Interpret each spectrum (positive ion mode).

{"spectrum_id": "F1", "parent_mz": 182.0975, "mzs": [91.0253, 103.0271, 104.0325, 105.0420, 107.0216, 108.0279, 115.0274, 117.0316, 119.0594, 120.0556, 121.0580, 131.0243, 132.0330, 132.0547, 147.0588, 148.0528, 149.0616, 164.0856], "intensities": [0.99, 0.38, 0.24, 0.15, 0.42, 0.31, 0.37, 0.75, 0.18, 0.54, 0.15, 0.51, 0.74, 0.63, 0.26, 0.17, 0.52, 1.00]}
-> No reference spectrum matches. No confident formula. Neutral losses: H2O to 164.0856, H2O + NH3 to 147.0588. RT = 1.5 min

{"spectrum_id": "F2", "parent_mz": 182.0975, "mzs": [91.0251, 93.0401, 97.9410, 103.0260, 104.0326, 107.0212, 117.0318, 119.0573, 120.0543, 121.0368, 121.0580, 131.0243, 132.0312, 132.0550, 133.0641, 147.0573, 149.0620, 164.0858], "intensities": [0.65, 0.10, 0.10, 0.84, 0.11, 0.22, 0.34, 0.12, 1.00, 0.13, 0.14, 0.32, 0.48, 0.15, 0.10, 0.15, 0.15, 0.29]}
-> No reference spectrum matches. No confident formula. Neutral losses: H2O to 164.0858. RT = 1.6 min

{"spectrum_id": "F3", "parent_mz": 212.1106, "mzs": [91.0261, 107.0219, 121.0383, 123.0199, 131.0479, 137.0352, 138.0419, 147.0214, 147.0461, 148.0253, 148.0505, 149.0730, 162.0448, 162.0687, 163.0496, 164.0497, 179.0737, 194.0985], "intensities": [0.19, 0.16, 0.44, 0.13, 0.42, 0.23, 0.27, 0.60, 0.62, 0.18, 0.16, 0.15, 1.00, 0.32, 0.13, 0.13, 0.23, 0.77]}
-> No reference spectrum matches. No confident formula. Neutral losses: H2O to 194.0985. RT = 1.6 min

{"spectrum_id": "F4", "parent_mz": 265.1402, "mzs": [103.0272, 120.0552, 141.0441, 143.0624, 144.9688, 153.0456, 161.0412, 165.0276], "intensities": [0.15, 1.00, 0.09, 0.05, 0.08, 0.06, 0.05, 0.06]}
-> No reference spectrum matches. No confident formula. Low-mass fragments fit 141.0441 C9H5N2+, 120.0552 C6H6N3+. RT = 1.8 min

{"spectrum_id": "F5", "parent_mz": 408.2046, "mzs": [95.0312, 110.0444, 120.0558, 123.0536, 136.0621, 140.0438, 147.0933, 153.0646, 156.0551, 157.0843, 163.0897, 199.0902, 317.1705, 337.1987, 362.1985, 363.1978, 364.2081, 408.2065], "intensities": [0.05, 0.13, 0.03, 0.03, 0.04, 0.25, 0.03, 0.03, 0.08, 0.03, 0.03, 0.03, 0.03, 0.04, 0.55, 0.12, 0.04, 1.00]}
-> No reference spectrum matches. No confident formula. Neutral losses: CH2O2 to 362.1985. Low-mass fragments fit 156.0551 C9H6N3+. RT = 2.0 min

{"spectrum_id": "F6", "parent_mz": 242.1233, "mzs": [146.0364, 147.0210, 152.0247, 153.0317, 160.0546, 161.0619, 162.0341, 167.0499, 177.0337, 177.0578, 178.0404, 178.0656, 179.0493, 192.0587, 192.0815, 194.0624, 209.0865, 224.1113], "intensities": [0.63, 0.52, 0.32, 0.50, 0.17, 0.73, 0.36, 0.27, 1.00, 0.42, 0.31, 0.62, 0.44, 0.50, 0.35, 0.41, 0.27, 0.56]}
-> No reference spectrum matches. No confident formula. Neutral losses: H2O to 224.1113. RT = 2.1 min

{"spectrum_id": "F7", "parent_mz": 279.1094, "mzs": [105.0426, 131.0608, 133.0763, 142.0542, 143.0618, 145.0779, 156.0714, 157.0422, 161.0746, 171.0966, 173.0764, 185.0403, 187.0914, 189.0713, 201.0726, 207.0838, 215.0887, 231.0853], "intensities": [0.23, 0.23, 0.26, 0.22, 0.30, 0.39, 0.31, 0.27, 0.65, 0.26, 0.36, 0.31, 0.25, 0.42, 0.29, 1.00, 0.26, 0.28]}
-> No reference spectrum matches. No confident formula. Low-mass fragments fit 133.0763 C8H9N2+, 131.0608 C8H7N2+. RT = 2.2 min

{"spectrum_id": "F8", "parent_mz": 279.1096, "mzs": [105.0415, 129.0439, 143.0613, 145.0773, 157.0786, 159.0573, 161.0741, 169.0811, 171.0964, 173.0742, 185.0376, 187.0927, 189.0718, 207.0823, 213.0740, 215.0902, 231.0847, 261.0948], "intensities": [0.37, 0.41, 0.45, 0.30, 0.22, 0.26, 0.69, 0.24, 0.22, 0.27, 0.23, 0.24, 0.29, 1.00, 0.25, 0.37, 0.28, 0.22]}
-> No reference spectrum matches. No confident formula. Low-mass fragments fit 129.0439 C8H5N2+. RT = 2.2 min

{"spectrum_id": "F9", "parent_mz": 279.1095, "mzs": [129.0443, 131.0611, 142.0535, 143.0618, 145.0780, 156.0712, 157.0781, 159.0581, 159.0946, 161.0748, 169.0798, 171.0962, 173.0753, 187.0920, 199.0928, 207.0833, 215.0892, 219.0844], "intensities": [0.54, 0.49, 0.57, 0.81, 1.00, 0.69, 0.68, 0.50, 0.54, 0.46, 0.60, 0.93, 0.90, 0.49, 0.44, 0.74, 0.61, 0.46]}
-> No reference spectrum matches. No confident formula. Low-mass fragments fit 129.0443 C8H5N2+. RT = 2.3 min

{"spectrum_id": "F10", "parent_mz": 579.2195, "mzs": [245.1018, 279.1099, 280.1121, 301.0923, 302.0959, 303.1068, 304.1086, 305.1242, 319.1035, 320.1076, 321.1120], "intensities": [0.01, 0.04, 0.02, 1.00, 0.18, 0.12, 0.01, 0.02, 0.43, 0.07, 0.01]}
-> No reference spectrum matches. Candidate ion formulas, none certain: C27H35N2O12+ (score 0.25, explains 100%). RT = 2.3 min

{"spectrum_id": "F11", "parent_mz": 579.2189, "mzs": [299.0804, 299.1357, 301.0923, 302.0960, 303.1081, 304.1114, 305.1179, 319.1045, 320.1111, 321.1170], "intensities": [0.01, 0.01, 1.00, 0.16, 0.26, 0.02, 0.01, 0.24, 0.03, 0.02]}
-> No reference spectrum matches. Candidate ion formulas, none certain: C27H35N2O12+ (score 0.19, explains 100%). RT = 2.3 min

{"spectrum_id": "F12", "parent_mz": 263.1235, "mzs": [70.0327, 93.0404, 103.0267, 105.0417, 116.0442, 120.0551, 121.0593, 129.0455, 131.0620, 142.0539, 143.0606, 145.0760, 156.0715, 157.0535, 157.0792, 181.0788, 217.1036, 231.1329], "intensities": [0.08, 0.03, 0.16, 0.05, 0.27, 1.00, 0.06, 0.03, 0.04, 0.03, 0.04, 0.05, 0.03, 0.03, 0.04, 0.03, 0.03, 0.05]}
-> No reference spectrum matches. No confident formula. Low-mass fragments fit 120.0551 C6H6N3+. RT = 2.3 min

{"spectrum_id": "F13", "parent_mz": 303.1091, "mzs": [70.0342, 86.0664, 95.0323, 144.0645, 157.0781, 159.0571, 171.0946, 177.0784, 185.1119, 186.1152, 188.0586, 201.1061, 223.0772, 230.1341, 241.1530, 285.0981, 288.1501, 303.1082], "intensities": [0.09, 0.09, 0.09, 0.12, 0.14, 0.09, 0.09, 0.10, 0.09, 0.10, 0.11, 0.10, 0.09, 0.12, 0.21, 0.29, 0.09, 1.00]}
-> Best ion formula, uncertain: C14H15N4O4+. RT = 2.4 min

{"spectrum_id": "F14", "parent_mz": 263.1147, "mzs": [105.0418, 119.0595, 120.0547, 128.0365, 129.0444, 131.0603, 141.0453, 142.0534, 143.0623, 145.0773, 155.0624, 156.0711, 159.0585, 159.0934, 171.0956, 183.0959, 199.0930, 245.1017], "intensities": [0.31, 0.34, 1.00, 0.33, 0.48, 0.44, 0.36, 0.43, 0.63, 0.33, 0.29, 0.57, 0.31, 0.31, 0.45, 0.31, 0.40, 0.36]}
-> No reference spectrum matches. No confident formula. Low-mass fragments fit 131.0603 C8H7N2+, 129.0444 C8H5N2+. RT = 2.5 min

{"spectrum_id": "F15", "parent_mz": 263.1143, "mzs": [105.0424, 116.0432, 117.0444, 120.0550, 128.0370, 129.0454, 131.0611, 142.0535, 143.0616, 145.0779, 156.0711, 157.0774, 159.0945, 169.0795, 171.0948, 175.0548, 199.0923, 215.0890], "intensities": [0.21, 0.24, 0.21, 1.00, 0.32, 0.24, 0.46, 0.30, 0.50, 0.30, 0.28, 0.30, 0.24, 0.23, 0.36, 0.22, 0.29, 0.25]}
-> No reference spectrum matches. No confident formula. Low-mass fragments fit 120.0550 C6H6N3+, 117.0444 C7H5N2+. RT = 2.5 min

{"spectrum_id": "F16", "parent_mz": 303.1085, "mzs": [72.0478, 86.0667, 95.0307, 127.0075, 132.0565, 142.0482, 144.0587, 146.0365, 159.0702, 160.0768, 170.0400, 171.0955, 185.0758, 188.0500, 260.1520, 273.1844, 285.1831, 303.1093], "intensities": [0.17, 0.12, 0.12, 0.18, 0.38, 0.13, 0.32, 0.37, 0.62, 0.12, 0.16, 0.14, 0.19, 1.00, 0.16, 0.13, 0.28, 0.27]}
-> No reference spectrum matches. No confident formula. RT = 2.5 min

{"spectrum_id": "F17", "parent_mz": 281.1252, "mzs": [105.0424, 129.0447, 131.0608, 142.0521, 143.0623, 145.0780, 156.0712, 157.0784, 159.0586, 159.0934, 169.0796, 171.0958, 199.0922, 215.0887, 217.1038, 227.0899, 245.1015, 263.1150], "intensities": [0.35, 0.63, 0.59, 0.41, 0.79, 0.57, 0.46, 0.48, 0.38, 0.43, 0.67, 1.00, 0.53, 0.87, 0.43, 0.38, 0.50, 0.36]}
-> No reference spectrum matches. No confident formula. Neutral losses: H2O to 263.1150. Low-mass fragments fit 131.0608 C8H7N2+, 129.0447 C8H5N2+. RT = 2.5 min

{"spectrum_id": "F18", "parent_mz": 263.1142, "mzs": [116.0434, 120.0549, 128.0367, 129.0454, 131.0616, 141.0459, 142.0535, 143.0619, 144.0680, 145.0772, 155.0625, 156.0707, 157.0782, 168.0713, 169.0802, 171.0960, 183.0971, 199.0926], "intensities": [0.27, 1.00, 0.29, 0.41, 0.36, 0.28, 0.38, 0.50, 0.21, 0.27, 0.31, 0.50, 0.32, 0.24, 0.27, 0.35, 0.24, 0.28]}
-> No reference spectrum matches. No confident formula. Low-mass fragments fit 120.0549 C6H6N3+. RT = 2.5 min

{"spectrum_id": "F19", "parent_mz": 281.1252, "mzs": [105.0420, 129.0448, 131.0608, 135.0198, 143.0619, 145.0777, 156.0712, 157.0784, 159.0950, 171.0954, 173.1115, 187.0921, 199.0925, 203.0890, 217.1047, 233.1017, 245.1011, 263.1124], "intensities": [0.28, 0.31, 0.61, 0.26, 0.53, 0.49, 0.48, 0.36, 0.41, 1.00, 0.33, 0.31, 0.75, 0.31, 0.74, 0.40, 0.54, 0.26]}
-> Best ion formula, uncertain: C12H17N4O4+. This scan alone may not settle the call. Some main peaks are unassigned, so the spectrum may be mixed. RT = 2.6 min

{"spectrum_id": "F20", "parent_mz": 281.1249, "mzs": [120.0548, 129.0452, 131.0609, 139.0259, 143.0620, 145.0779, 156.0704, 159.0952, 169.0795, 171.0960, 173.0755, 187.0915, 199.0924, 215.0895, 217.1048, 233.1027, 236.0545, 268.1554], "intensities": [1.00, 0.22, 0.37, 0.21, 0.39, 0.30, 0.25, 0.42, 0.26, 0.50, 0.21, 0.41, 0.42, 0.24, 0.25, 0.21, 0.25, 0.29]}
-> Best ion formula, uncertain: C12H17N4O4+. Some main peaks are unassigned, so the spectrum may be mixed. RT = 2.6 min

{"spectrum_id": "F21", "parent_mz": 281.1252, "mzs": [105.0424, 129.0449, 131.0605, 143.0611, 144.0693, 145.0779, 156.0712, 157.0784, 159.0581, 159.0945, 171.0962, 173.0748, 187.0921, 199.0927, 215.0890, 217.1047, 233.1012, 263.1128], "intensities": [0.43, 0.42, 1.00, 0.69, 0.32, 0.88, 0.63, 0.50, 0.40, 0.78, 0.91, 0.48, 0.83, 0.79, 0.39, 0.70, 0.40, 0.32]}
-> Best ion formula, uncertain: C12H17N4O4+. This scan alone may not settle the call. Some main peaks are unassigned, so the spectrum may be mixed. RT = 2.6 min

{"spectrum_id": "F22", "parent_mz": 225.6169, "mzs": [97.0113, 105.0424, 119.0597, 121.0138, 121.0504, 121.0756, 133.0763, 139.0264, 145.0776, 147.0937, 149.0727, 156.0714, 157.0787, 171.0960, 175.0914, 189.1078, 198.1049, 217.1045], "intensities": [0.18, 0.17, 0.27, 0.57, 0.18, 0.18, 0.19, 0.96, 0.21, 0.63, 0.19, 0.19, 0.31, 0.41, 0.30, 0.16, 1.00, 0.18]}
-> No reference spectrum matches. No confident formula. RT = 2.7 min

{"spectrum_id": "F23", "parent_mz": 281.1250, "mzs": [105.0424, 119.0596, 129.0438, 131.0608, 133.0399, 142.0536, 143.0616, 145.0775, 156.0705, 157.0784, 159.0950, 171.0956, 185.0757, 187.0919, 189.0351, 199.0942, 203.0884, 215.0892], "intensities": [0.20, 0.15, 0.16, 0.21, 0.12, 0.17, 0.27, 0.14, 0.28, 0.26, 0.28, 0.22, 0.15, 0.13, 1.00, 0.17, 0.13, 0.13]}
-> Best ion formula, uncertain: C12H17N4O4+. This scan alone may not settle the call. Some main peaks are unassigned, so the spectrum may be mixed. RT = 2.7 min

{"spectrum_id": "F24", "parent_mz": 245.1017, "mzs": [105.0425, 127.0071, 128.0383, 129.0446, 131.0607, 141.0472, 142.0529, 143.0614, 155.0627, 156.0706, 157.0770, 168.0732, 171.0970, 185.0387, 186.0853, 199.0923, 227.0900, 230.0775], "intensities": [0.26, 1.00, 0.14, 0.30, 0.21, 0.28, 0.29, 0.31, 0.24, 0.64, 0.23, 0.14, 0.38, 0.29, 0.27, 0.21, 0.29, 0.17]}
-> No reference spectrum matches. No confident formula. Neutral losses: H2O to 227.0900. Low-mass fragments fit 131.0607 C8H7N2+, 129.0446 C8H5N2+. RT = 2.7 min

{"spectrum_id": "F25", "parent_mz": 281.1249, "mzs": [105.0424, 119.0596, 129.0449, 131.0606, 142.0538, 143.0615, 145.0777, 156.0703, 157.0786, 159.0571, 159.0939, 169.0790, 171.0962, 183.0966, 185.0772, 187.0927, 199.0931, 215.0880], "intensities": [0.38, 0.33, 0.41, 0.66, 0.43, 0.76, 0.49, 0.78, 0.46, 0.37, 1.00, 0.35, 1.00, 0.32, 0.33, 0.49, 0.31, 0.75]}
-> Best ion formula, uncertain: C12H17N4O4+. This scan alone may not settle the call. Some main peaks are unassigned, so the spectrum may be mixed. RT = 2.7 min

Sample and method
Species: Lactarius scrobiculatus
Mass spectrometer: impact HD
This injection: setting: wild collected, mushroom festival, rural; material: mushroom fruiting body tissue; extract: methanol
Dataset: Mount Pisgah Mushrooms 2019 Samples
Tags: Mushrooms, Mount Pisgah
Repository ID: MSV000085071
